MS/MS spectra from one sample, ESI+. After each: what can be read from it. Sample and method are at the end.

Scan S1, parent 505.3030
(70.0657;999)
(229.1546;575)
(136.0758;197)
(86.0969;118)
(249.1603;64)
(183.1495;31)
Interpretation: Assigned ions: 229.1546 C11H21N2O3+, 70.0657 C4H8N+. [M+H]+ of C26H40N4O6; a weak lead is CCC(C)C(NC(=O)C1CCCN1C(=O)C(NC(=O)C(N)Cc1ccc(O)cc1)C(C)CC)C(=O)O or something close to it. Eluted at 2.7 min.

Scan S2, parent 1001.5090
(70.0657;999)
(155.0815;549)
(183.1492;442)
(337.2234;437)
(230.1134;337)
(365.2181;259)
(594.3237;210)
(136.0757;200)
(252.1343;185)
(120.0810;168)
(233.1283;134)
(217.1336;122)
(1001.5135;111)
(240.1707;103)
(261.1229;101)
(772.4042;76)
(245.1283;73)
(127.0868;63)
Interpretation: Fragments: 252.1343 C12H18N3O3+, 230.1134 C9H16N3O4+, 183.1492 C10H19N2O+, 155.0815 C7H11N2O2+, 136.0757 C8H10NO+, 70.0657 C4H8N+. [M+H]+ of C50H68N10O12; a weak lead is CCC(C)C(NC(=O)C1CCCN1C(=O)CNC(=O)C1CCCN1C(=O)C(Cc1ccccc1)NC(=O)C1CCCN1C(=O)C(N)Cc1ccc(O)cc1)C(=O)N1CCCC1C(=O)NC(CC(N)=O)C(=O)O or something close to it. Eluted at 2.8 min.
Possible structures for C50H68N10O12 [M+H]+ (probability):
CCC(C)C(NC(=O)C1CCCN1C(=O)CNC(=O)C1CCCN1C(=O)C(Cc1ccccc1)NC(=O)C1CCCN1C(=O)C(N)Cc1ccc(O)cc1)C(=O)N1CCCC1C(=O)NC(CC(N)=O)C(=O)O: 41%
other: 59%

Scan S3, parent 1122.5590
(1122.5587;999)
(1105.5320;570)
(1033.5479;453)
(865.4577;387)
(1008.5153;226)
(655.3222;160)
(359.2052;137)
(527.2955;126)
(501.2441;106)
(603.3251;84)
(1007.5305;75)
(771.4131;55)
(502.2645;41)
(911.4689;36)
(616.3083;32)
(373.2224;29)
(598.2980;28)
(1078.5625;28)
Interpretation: Ion C55H77N11NaO13+, likely [M+Na]+ of C55H77N11O13; structure open. Class: Carboxylic acids and derivatives. Another ion of the same compound would help confirm this. Eluted at 2.9 min.

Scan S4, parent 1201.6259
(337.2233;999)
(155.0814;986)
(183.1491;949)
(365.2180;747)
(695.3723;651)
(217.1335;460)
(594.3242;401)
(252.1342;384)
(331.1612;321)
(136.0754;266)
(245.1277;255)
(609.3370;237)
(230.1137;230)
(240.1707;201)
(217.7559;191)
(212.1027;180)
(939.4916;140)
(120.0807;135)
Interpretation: [M+H]+ of C59H84N12O15; a weak lead is CCC(C)C(NC(=O)C1CCCN1C(=O)CNC(=O)C1CCCN1C(=O)C(Cc1ccccc1)NC(=O)C1CCCN1C(=O)C(N)Cc1ccc(O)cc1)C(=O)N1CCCC1C(=O)NC(CC(N)=O)C(=O)NC(CO)C(=O)NC(CC(C)C)C(=O)O or something close to it. Eluted at 2.9 min.

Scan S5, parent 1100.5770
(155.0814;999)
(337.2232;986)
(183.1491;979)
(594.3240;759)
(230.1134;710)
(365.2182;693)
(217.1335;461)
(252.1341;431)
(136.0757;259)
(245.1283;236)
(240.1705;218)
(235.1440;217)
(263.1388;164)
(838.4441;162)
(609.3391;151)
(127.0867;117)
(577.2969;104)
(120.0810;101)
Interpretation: Main product ions: 183.1491 C10H19N2O+, 155.0814 C7H11N2O2+. [M+H]+ of C55H77N11O13; a weak lead is CCC(C)C(NC(=O)C1CCCN1C(=O)CNC(=O)C1CCCN1C(=O)C(Cc1ccccc1)NC(=O)C1CCCN1C(=O)C(Cc1ccc(O)cc1)NC(=O)C(N)C(C)C)C(=O)N1CCCC1C(=O)NC(CC(N)=O)C(=O)O or something close to it. Eluted at 3.0 min.
Possible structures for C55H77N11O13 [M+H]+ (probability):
CCC(C)C(NC(=O)C1CCCN1C(=O)CNC(=O)C1CCCN1C(=O)C(Cc1ccccc1)NC(=O)C1CCCN1C(=O)C(Cc1ccc(O)cc1)NC(=O)C(N)C(C)C)C(=O)N1CCCC1C(=O)NC(CC(N)=O)C(=O)O: 20%
other: 80%

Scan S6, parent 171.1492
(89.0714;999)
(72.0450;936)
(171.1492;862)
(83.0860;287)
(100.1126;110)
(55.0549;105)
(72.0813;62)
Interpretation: Main product ions: 100.1126 C6H14N+, 89.0714 C3H9N2O+, 83.0860 C6H11+, 72.0450 C3H6NO+. Ion C9H19N2O+, likely [M+H]+ of C9H18N2O; structure open. Eluted at 3.0 min.
Possible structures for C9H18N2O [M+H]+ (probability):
3-Cyclohexyl-1,1-dimethylurea, CN(C)C(=O)NC1CCCCC1: 28%
other: 72%

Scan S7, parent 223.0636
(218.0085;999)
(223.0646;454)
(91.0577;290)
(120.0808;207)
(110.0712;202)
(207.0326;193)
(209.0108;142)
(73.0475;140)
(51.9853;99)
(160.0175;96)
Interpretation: Likely siloxane background ion. This scan alone may not settle the call. Eluted at 3.1 min.

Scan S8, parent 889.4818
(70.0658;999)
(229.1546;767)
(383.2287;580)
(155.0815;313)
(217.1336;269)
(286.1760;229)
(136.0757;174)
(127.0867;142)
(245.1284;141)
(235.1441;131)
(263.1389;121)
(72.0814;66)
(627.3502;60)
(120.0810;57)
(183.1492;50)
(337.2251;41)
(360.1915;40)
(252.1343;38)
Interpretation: Assigned ions: 229.1546 C11H21N2O3+, 155.0815 C7H11N2O2+, 70.0658 C4H8N+. [M+H]+ of C46H64N8O10; a weak lead is CCC(C)C(NC(=O)C1CCCN1C(=O)CNC(=O)C1CCCN1C(=O)C(Cc1ccccc1)NC(=O)C1CCCN1C(=O)C(Cc1ccc(O)cc1)NC(=O)C(N)C(C)C)C(=O)O or something close to it. Class: Carboxylic acids and derivatives. Eluted at 3.1 min.
Possible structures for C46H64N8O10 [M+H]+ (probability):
CCC(C)C(NC(=O)C1CCCN1C(=O)CNC(=O)C1CCCN1C(=O)C(Cc1ccccc1)NC(=O)C1CCCN1C(=O)C(Cc1ccc(O)cc1)NC(=O)C(N)C(C)C)C(=O)O: 23%
CCC(C)C(NC(=O)C1CCCN1C(=O)CNC(=O)C1CCCN1C(=O)C(Cc1ccccc1)NC(=O)C1CCCN1C(=O)C(NC(=O)C(N)Cc1ccc(O)cc1)C(C)C)C(=O)O (in silico): 3%
other: 74%

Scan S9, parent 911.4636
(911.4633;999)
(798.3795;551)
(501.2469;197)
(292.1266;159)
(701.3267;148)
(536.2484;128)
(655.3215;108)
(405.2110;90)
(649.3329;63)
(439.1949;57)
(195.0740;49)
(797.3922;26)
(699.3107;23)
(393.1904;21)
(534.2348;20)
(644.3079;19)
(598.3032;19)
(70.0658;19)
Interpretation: [M+Na]+ of C46H64N8O10; a weak lead is CCC(C)C(NC(=O)C1CCCN1C(=O)CNC(=O)C1CCCN1C(=O)C(Cc1ccccc1)NC(=O)C1CCCN1C(=O)C(Cc1ccc(O)cc1)NC(=O)C(N)C(C)C)C(=O)O or something close to it. Class: Carboxylic acids and derivatives. Eluted at 3.1 min.
Possible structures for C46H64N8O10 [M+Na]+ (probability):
CCC(C)C(NC(=O)C1CCCN1C(=O)CNC(=O)C1CCCN1C(=O)C(Cc1ccccc1)NC(=O)C1CCCN1C(=O)C(Cc1ccc(O)cc1)NC(=O)C(N)C(C)C)C(=O)O: 55%
other: 45%

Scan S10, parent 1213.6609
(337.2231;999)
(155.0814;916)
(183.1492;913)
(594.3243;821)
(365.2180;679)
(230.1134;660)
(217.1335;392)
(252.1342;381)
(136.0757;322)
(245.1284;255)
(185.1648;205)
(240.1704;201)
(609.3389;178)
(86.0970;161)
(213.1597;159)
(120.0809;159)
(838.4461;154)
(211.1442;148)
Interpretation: Peaks explained: 365.2180 C17H33O8+, 183.1492 C10H19N2O+, 155.0814 C7H11N2O2+. [M+H]+ of C61H88N12O14; a weak lead is CCC(C)C(NC(=O)C1CCCN1C(=O)CNC(=O)C1CCCN1C(=O)C(Cc1ccccc1)NC(=O)C1CCCN1C(=O)C(Cc1ccc(O)cc1)NC(=O)C(NC(=O)C(N)CC(C)C)C(C)C)C(=O)N1CCCC1C(=O)NC(CC(N)=O)C(=O)O or something close to it. Eluted at 3.2 min.
Possible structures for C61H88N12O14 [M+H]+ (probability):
CCC(C)C(NC(=O)C1CCCN1C(=O)CNC(=O)C1CCCN1C(=O)C(Cc1ccccc1)NC(=O)C1CCCN1C(=O)C(Cc1ccc(O)cc1)NC(=O)C(NC(=O)C(N)CC(C)C)C(C)C)C(=O)N1CCCC1C(=O)NC(CC(N)=O)C(=O)O: 29%
other: 71%

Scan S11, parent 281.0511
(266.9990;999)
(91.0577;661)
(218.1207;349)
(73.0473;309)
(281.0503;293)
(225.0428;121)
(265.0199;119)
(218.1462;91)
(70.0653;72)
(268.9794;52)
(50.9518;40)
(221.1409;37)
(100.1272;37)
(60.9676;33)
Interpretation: Likely siloxane background ion. Eluted at 3.3 min.

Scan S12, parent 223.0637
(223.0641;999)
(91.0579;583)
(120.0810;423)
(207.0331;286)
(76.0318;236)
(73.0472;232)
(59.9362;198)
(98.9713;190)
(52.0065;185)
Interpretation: Likely siloxane background ion. This scan alone may not settle the call. Eluted at 3.5 min.

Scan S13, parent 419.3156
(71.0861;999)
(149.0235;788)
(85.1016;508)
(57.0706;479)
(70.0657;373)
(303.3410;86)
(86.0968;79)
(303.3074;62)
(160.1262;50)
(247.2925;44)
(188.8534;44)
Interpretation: Low-mass fragments fit 86.0968 C5H12N+, 85.1016 C6H13+, 71.0861 C5H11+, 70.0657 C4H8N+. Commonly read as 70.0657 (proline immonium), though other structures fit. Eluted at 3.5 min.

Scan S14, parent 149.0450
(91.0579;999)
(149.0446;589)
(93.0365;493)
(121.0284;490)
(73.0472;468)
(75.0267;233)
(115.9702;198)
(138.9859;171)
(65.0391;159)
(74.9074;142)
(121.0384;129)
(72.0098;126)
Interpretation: Ion formula probably C5H9O5+. This scan alone may not settle the call. Some main peaks are unassigned, so the spectrum may be mixed. Eluted at 3.6 min.

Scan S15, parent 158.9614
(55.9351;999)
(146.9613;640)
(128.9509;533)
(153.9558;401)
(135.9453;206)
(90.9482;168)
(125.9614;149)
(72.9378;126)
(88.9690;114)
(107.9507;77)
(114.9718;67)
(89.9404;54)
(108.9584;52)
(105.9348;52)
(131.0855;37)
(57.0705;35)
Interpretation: Likely inorganic or metal-containing ion. Eluted at 3.7 min.

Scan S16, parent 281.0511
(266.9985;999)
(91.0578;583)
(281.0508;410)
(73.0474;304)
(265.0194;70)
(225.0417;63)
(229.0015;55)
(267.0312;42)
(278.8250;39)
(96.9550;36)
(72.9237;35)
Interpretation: Likely siloxane background ion. Eluted at 3.8 min.

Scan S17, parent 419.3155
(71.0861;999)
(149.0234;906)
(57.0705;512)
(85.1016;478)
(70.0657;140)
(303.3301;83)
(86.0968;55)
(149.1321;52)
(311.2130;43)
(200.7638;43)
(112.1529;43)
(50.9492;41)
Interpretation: Low-mass fragments fit 149.0234 C8H5O3+, 86.0968 C5H12N+, 85.1016 C6H13+, 71.0861 C5H11+, 70.0657 C4H8N+. Commonly read as 149.0234 (phthalate), though other structures fit. Eluted at 3.9 min.

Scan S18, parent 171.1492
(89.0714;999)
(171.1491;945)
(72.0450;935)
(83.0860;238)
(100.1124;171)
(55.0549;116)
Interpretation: Main product ions: 89.0714 C3H9N2O+, 83.0860 C6H11+, 72.0450 C3H6NO+. Ion C9H19N2O+, likely [M+H]+ of C9H18N2O; structure open. Eluted at 3.9 min.
Possible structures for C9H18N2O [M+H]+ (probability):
3-Cyclohexyl-1,1-dimethylurea, CN(C)C(=O)NC1CCCCC1: 28%
other: 72%

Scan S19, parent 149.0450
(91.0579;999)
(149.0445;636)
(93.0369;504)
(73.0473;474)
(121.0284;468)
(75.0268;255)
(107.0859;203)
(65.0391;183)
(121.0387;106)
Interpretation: Unknown. Eluted at 4.1 min.

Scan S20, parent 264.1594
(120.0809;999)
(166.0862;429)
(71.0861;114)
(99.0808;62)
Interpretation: Fragment formulas: 166.0862 C9H12NO2+, 120.0809 C8H10N+, 71.0861 C5H11+. [M+H]+ of C15H21NO3; a weak lead is 2-(4-methylpentanoylamino)-3-phenylpropanoic acid, CC(C)CCC(=O)NC(Cc1ccccc1)C(=O)O or something close to it. Class: Carboxylic acids and derivatives. Eluted at 4.2 min.
Possible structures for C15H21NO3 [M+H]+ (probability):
Phe-C6:0, CCCCCC(=O)NC(Cc1ccccc1)C(=O)O: 10%
2-(4-methylpentanoylamino)-3-phenylpropanoic acid, CC(C)CCC(=O)NC(Cc1ccccc1)C(=O)O: 7%
other: 83%

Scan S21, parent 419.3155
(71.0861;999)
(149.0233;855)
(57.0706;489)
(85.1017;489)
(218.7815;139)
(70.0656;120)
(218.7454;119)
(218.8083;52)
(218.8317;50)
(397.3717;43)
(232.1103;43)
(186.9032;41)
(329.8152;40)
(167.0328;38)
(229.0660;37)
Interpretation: Low-mass fragments fit 149.0233 C8H5O3+, 85.1017 C6H13+, 71.0861 C5H11+, 70.0656 C4H8N+. Commonly read as 149.0233 (phthalate), though other structures fit. Eluted at 4.2 min.

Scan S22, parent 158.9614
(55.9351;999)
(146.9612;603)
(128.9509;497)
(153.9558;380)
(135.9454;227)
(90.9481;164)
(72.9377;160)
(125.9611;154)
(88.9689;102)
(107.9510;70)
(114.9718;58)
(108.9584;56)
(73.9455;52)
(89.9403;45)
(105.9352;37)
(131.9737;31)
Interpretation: Likely inorganic or metal-containing ion. Eluted at 4.3 min.

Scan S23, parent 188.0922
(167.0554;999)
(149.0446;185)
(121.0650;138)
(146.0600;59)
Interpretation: Likely siloxane background ion. Eluted at 4.3 min.

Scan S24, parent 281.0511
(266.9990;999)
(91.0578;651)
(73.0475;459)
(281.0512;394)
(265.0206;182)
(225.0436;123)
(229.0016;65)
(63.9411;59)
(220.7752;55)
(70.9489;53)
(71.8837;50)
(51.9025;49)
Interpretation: Likely siloxane background ion. Eluted at 4.4 min.

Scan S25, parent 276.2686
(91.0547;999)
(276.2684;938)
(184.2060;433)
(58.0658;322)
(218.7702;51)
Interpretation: [M]+ of C19H34N; probably Benzyl-dimethyl-decylammonium, CCCCCCCCCC[N+](C)(C)Cc1ccccc1 or a near isomer. Class: Benzene and substituted derivatives. Eluted at 4.4 min.
Possible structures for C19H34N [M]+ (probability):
Benzyl-dimethyl-decylammonium, CCCCCCCCCC[N+](C)(C)Cc1ccccc1: 76%
other: 24%

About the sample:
Organisms in the study include: Botrytis cinerea, Bacillus subtilis
Mass spectrometer: Q Exactive HF
Preparation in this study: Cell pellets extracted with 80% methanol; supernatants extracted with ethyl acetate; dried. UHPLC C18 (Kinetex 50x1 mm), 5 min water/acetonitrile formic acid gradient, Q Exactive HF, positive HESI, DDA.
Method: C18 LC-MS positive mode, Q Exactive HF, DDA
Title: Botrytis-Bacillus - Interaction
